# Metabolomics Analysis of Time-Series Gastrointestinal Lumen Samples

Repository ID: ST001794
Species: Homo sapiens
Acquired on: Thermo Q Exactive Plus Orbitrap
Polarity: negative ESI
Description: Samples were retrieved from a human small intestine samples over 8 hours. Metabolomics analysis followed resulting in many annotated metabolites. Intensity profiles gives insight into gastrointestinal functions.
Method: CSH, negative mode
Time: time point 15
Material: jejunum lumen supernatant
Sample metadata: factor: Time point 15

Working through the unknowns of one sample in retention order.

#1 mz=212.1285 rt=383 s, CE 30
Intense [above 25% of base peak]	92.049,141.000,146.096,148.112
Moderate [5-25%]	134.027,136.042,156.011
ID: Losses from the precursor: CH2O2 + H2O to 148.112. The spectrum may be mixed.

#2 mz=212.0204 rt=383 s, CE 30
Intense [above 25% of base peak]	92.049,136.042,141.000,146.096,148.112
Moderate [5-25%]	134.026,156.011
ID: No annotation. The spectrum may be mixed.

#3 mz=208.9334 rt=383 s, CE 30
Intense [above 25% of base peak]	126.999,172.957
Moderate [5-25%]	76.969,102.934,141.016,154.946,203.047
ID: Reads as magnesium adduct ion (MgC3H2O7Cl-).

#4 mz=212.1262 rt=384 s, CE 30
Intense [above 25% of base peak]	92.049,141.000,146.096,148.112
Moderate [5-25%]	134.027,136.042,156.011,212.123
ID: Unassigned.

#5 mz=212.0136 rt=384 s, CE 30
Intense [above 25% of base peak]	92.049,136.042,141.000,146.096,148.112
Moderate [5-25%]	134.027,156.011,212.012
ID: No annotation. The spectrum may be mixed.

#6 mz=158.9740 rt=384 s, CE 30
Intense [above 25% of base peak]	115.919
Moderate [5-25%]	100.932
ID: Likely inorganic or metal-containing ion.

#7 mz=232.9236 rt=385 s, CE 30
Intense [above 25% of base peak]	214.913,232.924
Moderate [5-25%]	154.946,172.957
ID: Likely inorganic or metal-containing ion.

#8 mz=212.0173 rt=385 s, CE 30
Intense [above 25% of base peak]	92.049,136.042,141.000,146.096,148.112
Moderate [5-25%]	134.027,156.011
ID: Unknown. The spectrum may be mixed.

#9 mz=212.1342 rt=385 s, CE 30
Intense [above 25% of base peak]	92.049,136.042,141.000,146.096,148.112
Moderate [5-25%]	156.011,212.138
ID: No annotation. The spectrum may be mixed.

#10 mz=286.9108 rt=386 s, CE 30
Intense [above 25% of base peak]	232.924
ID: Likely inorganic or metal-containing ion.

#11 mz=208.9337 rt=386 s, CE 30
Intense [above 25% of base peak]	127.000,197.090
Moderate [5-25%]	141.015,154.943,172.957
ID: Likely inorganic or metal-containing ion. This scan alone may not settle the call.

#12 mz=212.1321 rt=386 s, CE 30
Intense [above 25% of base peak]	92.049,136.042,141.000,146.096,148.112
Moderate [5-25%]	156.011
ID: Not annotated. The spectrum may be mixed.

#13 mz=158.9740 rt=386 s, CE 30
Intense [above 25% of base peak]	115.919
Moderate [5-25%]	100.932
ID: Likely inorganic or metal-containing ion.

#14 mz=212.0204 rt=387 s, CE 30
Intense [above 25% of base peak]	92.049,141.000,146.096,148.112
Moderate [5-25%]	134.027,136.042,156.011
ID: Not annotated. The spectrum may be mixed.

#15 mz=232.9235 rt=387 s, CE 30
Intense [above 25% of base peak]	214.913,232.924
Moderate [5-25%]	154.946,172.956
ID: Likely inorganic or metal-containing ion.

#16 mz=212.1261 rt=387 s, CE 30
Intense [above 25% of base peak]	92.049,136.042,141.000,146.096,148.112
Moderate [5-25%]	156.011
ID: Unassigned. The spectrum may be mixed.

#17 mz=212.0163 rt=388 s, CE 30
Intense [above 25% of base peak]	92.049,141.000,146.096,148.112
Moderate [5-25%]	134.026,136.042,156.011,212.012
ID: Unknown. The spectrum may be mixed.

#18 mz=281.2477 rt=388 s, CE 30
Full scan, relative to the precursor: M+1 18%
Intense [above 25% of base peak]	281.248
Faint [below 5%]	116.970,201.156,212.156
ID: The ion is C18H33O2-.

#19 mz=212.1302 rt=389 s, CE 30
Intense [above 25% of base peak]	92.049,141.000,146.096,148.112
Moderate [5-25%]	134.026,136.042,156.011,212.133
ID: Unknown. The spectrum may be mixed.
